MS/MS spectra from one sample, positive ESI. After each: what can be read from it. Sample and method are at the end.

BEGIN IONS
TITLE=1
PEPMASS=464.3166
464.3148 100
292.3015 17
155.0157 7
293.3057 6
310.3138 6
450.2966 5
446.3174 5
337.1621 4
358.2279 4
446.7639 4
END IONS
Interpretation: The ion is C23H47NO6P+. A better scan would help confirm this. RT = 6.4 min

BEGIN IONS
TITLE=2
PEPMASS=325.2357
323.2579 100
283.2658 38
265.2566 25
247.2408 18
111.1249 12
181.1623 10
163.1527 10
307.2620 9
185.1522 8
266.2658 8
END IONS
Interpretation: The ion is C17H34NaO4+. This ion alone may not settle the call. Much of the strong signal is not assigned to this ion. RT = 6.4 min

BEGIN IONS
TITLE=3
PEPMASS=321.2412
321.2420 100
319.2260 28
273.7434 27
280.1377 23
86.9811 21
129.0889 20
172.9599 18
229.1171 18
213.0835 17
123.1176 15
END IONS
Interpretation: Tentative composition C20H33O3+. A better scan would help confirm this. Much of the strong signal is not assigned to this ion. RT = 6.4 min

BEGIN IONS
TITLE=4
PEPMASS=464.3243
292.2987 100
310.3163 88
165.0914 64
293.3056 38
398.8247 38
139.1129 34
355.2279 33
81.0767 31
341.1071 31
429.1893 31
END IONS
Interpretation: Fragments with one fitting formula: 139.1129 C9H15O+. RT = 6.4 min

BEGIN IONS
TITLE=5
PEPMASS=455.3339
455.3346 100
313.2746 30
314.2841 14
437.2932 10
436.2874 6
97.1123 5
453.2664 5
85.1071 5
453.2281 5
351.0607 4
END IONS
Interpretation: Tentative composition C24H48NaO6+. A better scan would help confirm this. RT = 6.4 min

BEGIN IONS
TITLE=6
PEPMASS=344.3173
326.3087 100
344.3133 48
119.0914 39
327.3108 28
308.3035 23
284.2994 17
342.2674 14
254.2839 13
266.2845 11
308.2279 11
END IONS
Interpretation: The ion is C20H42NO3+. RT = 6.4 min

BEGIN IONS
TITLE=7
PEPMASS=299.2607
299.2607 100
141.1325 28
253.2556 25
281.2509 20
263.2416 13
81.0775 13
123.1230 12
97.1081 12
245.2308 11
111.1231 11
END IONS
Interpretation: Tentative composition C18H35O3+. A better scan would help confirm this. RT = 6.5 min

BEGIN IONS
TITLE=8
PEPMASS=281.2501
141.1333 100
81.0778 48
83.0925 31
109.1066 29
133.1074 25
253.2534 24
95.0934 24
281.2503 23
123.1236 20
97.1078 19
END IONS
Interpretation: Tentative composition C18H33O2+. A better scan would help confirm this. Much of the strong signal is not assigned to this ion. RT = 6.5 min

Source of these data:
Source: Homo sapiens
Instrument: impact
Extract: ethanol-water (9:1)
Time: day 2
Clinical group: healthy
Material: feces
Method: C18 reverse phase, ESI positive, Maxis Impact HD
Study: Malawi Legume Study
MassIVE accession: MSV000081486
